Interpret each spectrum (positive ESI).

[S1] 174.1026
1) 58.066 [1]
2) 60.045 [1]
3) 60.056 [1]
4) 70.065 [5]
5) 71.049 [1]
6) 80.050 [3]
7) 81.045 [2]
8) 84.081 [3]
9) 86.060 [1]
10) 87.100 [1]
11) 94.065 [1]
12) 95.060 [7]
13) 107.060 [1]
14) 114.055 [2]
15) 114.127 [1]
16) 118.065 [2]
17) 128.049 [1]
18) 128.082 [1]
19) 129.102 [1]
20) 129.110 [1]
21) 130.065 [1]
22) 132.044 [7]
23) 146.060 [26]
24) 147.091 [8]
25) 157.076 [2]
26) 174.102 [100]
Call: Tentative composition C10H12N3+. Observed at 79 s.

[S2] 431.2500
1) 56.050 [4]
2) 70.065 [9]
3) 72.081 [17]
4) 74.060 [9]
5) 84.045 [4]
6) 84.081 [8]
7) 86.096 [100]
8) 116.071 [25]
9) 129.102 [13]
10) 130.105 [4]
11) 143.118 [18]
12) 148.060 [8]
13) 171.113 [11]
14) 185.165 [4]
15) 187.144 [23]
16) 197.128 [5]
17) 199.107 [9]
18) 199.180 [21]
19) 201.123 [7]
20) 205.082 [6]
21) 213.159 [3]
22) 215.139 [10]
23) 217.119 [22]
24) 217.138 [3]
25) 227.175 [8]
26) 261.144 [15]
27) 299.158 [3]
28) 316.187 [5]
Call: Tentative composition C19H35N4O7+. Observed at 94 s.
Peak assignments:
316.187: C14H26N3O5+
261.144: C11H21N2O5+
227.175: C12H23N2O2+
217.119: C9H17N2O4+
215.139: C10H19N2O3+
205.082: C7H13N2O5+
201.123: C9H17N2O3+
199.180: C11H23N2O+
199.107: C9H15N2O3+
197.128: C10H17N2O2+
187.144: C9H19N2O2+
185.165: C10H21N2O+
171.113: C8H15N2O2+
148.060: C5H10NO4+
143.118: C7H15N2O+
129.102: C6H13N2O+
116.071: C5H10NO2+
86.096: C5H12N+
84.081: C5H10N+
84.045: C4H6NO+
74.060: C3H8NO+
72.081: C4H10N+
70.065: C4H8N+

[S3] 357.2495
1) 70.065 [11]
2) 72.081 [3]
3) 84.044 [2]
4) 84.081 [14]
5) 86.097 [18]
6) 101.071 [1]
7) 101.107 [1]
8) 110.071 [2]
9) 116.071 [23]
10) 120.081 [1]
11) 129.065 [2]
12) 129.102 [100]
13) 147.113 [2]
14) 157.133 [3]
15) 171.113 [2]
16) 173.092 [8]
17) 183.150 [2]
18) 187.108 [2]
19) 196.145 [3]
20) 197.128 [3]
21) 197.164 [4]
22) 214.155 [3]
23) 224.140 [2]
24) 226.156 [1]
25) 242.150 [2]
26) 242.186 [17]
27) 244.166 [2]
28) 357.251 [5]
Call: [M+H]+ of C17H32N4O4; a weak lead is Lys-Leu-Pro, CC(C)CC(NC(=O)C(N)CCCCN)C(=O)N1CCCC1C(=O)O or something close to it. Class: Carboxylic acids and derivatives. Observed at 87 s.
Peak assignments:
357.251: C17H33N4O4+ precursor
242.186: C12H24N3O2+
173.092: C7H13N2O3+
129.102: C6H13N2O+
116.071: C5H10NO2+
86.097: C5H12N+
84.081: C5H10N+
70.065: C4H8N+
Possible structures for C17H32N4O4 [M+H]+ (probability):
0.14 Lys-Leu-Pro, CC(C)CC(NC(=O)C(N)CCCCN)C(=O)N1CCCC1C(=O)O
0.14 Lys-Ile-Pro, CCC(C)C(NC(=O)C(N)CCCCN)C(=O)N1CCCC1C(=O)O
0.72 something else

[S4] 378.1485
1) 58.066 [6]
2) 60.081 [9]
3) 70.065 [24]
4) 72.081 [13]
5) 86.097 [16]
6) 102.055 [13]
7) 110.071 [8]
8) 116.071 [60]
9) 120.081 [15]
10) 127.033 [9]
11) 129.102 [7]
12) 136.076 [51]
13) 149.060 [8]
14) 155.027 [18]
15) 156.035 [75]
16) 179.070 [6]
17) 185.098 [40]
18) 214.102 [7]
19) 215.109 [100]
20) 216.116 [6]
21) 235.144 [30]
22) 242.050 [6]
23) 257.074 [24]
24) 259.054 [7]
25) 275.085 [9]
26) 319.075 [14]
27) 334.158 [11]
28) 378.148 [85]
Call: Losses from the precursor: CO2 to 334.158, C3H9N to 319.075. By mass alone: 136.076 C8H10NO+, 129.102 C6H13N2O+, 120.081 C8H10N+, 116.071 C5H10NO2+, 110.071 C5H8N3+, 102.055 C4H8NO2+, 86.097 C5H12N+, 72.081 C4H10N+, 70.065 C4H8N+, 60.081 C3H10N+, 58.066 C3H8N+. Tentative formulas, best first: C18H24N3O4S+, score 0.28. Observed at 96 s.

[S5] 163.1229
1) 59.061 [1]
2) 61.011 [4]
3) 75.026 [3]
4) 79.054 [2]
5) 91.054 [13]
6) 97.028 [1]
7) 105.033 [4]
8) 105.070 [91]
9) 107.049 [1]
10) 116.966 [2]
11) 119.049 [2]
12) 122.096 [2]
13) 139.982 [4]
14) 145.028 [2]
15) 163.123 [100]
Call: Ion C10H15N2+, likely [M+H]+ of C10H14N2; structure open. Class: Benzene and substituted derivatives. Observed at 93 s.
Peak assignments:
163.123: C10H15N2+ precursor
105.070: C8H9+
91.054: C7H7+
Possible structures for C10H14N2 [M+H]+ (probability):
0.27 N'-(2-phenylethyl)ethanimidamide, CC(N)=NCCc1ccccc1
0.73 something else

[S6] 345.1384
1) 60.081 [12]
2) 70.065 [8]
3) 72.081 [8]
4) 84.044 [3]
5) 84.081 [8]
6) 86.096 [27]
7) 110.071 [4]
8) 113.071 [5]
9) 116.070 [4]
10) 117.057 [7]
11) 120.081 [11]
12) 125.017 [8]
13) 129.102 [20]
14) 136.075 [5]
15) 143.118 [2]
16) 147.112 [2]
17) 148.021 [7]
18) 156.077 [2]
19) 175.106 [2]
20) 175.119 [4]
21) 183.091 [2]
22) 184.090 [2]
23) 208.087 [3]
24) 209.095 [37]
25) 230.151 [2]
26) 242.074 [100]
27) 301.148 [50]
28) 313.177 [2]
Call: Tentative composition C17H21N4O2S+. Observed at 91 s.
Peak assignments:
301.148: C16H21N4S+
242.074: C13H12N3S+
209.095: C13H11N3+•
175.119: C6H15N4O2+
148.021: C8H6NS+
136.075: C8H10NO+
129.102: C6H13N2O+
125.017: C5H5N2S+
120.081: C8H10N+
113.071: C5H9N2O+
110.071: C5H8N3+
86.096: C5H12N+
84.081: C5H10N+
72.081: C4H10N+
70.065: C4H8N+
60.081: C3H10N+
Possible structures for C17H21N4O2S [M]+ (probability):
0.15 C[N+](C)(C)C(Cc1cnc(Sc2c[nH]c3ccccc23)[nH]1)C(=O)O (in silico)
0.85 something else

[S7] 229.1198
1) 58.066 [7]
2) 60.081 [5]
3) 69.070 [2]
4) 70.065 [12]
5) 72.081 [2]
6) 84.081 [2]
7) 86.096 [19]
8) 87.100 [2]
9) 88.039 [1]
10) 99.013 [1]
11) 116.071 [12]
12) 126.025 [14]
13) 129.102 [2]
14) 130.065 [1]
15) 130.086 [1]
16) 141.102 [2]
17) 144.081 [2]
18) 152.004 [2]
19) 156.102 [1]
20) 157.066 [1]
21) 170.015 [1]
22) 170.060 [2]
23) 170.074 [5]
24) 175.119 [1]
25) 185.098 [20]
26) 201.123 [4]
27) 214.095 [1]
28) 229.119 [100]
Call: By mass alone: 156.102 C8H14NO2+, 141.102 C7H13N2O+, 130.086 C6H12NO2+, 129.102 C6H13N2O+, 116.071 C5H10NO2+, 88.039 C3H6NO2+, 86.096 C5H12N+, 84.081 C5H10N+, 72.081 C4H10N+, 70.065 C4H8N+, 69.070 C5H9+, 60.081 C3H10N+, 58.066 C3H8N+. Observed at 92 s.

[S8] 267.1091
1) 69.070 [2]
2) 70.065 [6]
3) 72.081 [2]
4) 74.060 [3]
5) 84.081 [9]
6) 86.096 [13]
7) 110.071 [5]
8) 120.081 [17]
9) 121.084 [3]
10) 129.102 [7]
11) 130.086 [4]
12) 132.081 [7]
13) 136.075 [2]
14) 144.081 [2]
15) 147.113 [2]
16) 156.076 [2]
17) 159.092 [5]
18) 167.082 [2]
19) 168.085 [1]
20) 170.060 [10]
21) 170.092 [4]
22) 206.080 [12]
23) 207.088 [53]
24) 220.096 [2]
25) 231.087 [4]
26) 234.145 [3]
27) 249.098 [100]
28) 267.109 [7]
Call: Tentative composition C11H15N4O4+. Observed at 91 s.
Peak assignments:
267.109: C11H15N4O4+ precursor
249.098: C11H13N4O3+
207.088: C9H11N4O2+
206.080: C9H10N4O2+•
170.092: C7H12N3O2+
159.092: C10H11N2+
132.081: C9H10N+
130.086: C6H12NO2+
120.081: C8H10N+
110.071: C5H8N3+
86.096: C5H12N+
84.081: C5H10N+
70.065: C4H8N+

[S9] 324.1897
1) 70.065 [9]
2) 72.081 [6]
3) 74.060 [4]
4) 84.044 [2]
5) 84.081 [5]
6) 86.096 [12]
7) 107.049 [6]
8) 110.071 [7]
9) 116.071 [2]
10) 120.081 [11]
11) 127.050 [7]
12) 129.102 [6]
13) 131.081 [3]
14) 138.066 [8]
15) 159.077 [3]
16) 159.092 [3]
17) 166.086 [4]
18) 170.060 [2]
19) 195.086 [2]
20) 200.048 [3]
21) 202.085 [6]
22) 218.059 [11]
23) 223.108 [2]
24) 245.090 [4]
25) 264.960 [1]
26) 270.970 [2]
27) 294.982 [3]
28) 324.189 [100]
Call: Ion C14H27N3NaO4+, likely [M+Na]+ of C14H27N3O4; structure open. Another ion of the same compound would help confirm this. Observed at 79 s.
Peak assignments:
324.189: C14H27N3NaO4+ precursor
223.108: C11H15N2O3+
170.060: C11H8NO+
166.086: C9H12NO2+
159.092: C10H11N2+
159.077: C6H11N2O3+
138.066: C6H8N3O+
131.081: C5H11N2O2+
129.102: C6H13N2O+
127.050: C5H7N2O2+
120.081: C8H10N+
116.071: C5H10NO2+
110.071: C5H8N3+
107.049: C7H7O+
86.096: C5H12N+
84.081: C5H10N+
84.044: C4H6NO+
74.060: C3H8NO+
72.081: C4H10N+
70.065: C4H8N+

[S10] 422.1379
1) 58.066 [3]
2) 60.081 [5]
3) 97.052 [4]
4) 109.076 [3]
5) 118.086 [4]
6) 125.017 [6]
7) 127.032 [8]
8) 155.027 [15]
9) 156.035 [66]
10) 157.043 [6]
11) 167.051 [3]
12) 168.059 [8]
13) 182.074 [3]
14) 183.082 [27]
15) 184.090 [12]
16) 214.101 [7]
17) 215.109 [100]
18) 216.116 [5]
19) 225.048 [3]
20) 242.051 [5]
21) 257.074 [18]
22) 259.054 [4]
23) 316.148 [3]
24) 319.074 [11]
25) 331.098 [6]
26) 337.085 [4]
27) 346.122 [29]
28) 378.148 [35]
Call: Losses from the precursor: CO2 to 378.148. Tentative formulas, best first: C19H24N3O6S+, score 0.76. If right, neutral C19H23N3O6S, [M+H]+. Under C19H24N3O6S+: peaks explained: 378.148 C18H24N3O4S+, 346.122 C17H20N3O3S+, 319.074 C15H15N2O4S+, 259.054 C13H11N2O2S+, 257.074 C14H13N2OS+, 216.116 C9H18N3OS+, 214.101 C9H16N3OS+, 184.090 C8H14N3S+, 168.059 C7H10N3S+, 157.043 C6H9N2OS+, 155.027 C6H7N2OS+, 127.032 C5H7N2S+, 125.017 C5H5N2S+, 118.086 C5H12NO2+, 60.081 C3H10N+. Observed at 95 s.

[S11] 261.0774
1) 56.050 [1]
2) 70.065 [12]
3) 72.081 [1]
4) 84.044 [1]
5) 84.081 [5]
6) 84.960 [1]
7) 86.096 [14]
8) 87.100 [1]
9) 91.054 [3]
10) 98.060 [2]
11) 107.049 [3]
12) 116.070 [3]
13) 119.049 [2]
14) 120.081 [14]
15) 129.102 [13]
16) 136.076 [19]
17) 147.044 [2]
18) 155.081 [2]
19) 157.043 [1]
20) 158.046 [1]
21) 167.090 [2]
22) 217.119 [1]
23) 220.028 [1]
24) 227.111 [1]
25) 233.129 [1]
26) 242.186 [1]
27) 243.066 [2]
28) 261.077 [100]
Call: Losses from the precursor: H2O to 243.066. By mass alone: 120.081 C8H10N+, 107.049 C7H7O+, 91.054 C7H7+, 70.065 C4H8N+. Observed at 95 s.

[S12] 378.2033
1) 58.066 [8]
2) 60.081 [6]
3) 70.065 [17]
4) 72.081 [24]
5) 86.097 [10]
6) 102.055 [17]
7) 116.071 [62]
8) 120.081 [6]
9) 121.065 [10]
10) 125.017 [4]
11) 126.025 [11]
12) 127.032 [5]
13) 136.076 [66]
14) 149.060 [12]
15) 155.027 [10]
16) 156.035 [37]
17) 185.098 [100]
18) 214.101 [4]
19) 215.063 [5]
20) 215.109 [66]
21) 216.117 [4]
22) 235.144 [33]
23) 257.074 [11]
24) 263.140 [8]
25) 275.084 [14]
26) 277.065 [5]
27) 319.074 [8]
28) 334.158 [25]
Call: Tentative composition C19H28N3O5+. This scan alone may not settle the call. Observed at 84 s.

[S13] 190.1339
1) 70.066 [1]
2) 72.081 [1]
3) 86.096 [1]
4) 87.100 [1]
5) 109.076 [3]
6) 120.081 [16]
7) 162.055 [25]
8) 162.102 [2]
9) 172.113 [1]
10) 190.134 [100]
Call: By mass alone: 162.102 C9H12N3+, 120.081 C8H10N+, 109.076 C6H9N2+. Observed at 80 s.

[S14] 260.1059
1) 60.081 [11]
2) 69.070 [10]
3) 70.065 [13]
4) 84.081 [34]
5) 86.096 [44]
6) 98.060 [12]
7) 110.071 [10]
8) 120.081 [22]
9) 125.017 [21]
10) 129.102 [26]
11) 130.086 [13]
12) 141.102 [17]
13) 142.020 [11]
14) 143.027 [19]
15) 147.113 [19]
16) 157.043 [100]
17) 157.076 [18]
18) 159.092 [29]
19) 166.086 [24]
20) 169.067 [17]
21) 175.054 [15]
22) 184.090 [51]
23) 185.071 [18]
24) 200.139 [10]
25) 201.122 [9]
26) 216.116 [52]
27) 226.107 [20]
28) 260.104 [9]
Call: Losses from the precursor: CO2 to 216.116. Tentative formulas, best first: C10H18N3O3S+, score 0.75. If right, neutral C10H17N3O3S, [M+H]+. Under C10H18N3O3S+: assigned ions: 216.116 C9H18N3OS+, 201.122 C9H17N2O3+, 200.139 C9H18N3O2+, 184.090 C8H14N3S+, 175.054 C6H11N2O2S+, 166.086 C9H12NO2+, 159.092 C10H11N2+, 157.076 C10H9N2+, 157.043 C6H9N2OS+, 147.113 C6H15N2O2+, 143.027 C5H7N2OS+, 141.102 C7H13N2O+, 130.086 C6H12NO2+, 129.102 C6H13N2O+, 125.017 C5H5N2S+, 120.081 C8H10N+, 110.071 C5H8N3+, 98.060 C5H8NO+, 86.096 C5H12N+, 84.081 C5H10N+, 70.065 C4H8N+, 69.070 C5H9+, 60.081 C3H10N+. Observed at 90 s.

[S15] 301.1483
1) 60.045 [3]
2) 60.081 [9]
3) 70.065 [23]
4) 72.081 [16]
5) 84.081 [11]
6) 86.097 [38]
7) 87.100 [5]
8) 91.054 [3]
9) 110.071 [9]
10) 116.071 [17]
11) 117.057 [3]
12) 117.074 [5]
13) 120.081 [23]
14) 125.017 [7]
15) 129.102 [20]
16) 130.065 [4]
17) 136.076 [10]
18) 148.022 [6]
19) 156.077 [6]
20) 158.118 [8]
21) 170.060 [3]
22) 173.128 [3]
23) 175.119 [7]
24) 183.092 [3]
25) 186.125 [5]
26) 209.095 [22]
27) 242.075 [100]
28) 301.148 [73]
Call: Losses from the precursor: C3H9N to 242.075. By mass alone: 129.102 C6H13N2O+, 120.081 C8H10N+, 116.071 C5H10NO2+, 110.071 C5H8N3+, 86.097 C5H12N+, 84.081 C5H10N+, 72.081 C4H10N+, 70.065 C4H8N+, 60.081 C3H10N+. Tentative formulas, best first: C16H21N4S+, score 0.15. Observed at 97 s.

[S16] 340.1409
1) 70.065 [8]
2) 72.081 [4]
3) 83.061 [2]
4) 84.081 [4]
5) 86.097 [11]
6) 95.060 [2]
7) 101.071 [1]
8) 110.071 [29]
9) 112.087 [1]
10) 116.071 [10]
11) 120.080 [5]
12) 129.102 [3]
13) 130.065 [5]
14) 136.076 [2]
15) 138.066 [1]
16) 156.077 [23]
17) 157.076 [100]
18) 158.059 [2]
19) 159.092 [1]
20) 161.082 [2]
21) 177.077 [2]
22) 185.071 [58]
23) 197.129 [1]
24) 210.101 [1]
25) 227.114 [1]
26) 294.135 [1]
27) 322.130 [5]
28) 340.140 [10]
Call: Tentative formulas, best first: C17H18N5O3+, score 0.70. If right, neutral C17H17N5O3, [M+H]+. Under C17H18N5O3+: peaks explained: 322.130 C17H16N5O2+, 185.071 C11H9N2O+, 157.076 C10H9N2+, 156.077 C6H10N3O2+, 130.065 C9H8N+, 120.080 C8H10N+, 116.071 C5H10NO2+, 110.071 C5H8N3+, 86.097 C5H12N+, 84.081 C5H10N+, 72.081 C4H10N+, 70.065 C4H8N+. Observed at 96 s.

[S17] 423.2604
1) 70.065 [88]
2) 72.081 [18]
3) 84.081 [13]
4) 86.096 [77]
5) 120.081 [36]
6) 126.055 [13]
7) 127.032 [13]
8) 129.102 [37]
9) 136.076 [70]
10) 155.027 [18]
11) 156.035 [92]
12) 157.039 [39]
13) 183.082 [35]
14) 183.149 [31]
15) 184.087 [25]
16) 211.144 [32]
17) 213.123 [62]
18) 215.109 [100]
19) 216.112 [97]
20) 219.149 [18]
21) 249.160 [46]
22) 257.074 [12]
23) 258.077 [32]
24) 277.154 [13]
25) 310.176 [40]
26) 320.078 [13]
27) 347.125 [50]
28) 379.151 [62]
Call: Ion C21H35N4O5+, likely [M+H]+ of C21H34N4O5; structure open. This scan alone may not settle the call. Observed at 92 s.
Peak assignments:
310.176: C15H24N3O4+
277.154: C15H21N2O3+
249.160: C14H21N2O2+
219.149: C13H19N2O+
213.123: C10H17N2O3+
211.144: C11H19N2O2+
184.087: C11H10N3+
183.149: C10H19N2O+
136.076: C8H10NO+
129.102: C6H13N2O+
126.055: C6H8NO2+
120.081: C8H10N+
86.096: C5H12N+
84.081: C5H10N+
72.081: C4H10N+
70.065: C4H8N+
Possible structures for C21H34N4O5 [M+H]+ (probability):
0.10 CC(C)CC(N)C(=O)N1CCCC1C(=O)N1CCCC1C(=O)N1CCCC1C(=O)O (in silico)
0.07 CCC(C)C(N)C(=O)N1CCCC1C(=O)N1CCCC1C(=O)N1CCCC1C(=O)O (in silico)
0.83 something else

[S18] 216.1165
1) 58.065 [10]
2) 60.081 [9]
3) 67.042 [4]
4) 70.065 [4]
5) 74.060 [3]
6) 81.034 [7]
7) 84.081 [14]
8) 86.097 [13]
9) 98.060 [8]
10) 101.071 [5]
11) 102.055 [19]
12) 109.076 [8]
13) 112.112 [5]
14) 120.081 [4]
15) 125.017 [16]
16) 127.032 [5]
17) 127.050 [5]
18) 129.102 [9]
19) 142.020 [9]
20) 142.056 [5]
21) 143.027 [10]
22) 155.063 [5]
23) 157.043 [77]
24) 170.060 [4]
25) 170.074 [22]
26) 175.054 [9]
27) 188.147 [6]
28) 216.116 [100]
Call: Losses from the precursor: C2H6O to 170.074, C3H9N to 157.043. By mass alone: 129.102 C6H13N2O+, 112.112 C7H14N+, 109.076 C6H9N2+, 101.071 C4H9N2O+, 98.060 C5H8NO+, 86.097 C5H12N+, 84.081 C5H10N+, 81.034 C5H5O+, 70.065 C4H8N+, 60.081 C3H10N+, 58.065 C3H8N+. Tentative formulas, best first: C9H18N3OS+, score 0.24. Observed at 90 s.

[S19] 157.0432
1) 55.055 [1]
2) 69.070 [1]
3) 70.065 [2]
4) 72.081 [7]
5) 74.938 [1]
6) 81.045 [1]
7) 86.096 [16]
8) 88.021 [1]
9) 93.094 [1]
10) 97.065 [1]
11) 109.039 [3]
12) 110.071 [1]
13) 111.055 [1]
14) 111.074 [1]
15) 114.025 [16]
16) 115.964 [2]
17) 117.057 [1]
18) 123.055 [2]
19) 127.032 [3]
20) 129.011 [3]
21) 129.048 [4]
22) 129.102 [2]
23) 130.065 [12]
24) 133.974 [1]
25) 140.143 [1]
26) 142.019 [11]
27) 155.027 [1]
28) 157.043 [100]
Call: Tentative composition C6H9N2OS+. Observed at 80 s.
Peak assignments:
157.043: C6H9N2OS+ precursor
142.019: C5H6N2OS+•
129.048: C5H9N2S+
129.011: C4H5N2OS+
127.032: C5H7N2S+
123.055: C6H7N2O+
111.055: C5H7N2O+
109.039: C5H5N2O+
97.065: C6H9O+
88.021: C3H6NS+
70.065: C4H8N+
69.070: C5H9+
Possible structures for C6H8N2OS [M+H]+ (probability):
0.06 2-methoxy-3-methylsulfanylpyrazine, COc1nccnc1SC
0.04 5-methyl-2-methylsulfanyl-1H-imidazole-4-carbaldehyde, CSc1nc(C=O)c(C)[nH]1
0.03 3-methyl-2-methylsulfanylimidazole-4-carbaldehyde, CSc1ncc(C=O)n1C
0.87 something else

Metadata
Source given for the study: environmental samples
Instrument: Q Exactive
Sample: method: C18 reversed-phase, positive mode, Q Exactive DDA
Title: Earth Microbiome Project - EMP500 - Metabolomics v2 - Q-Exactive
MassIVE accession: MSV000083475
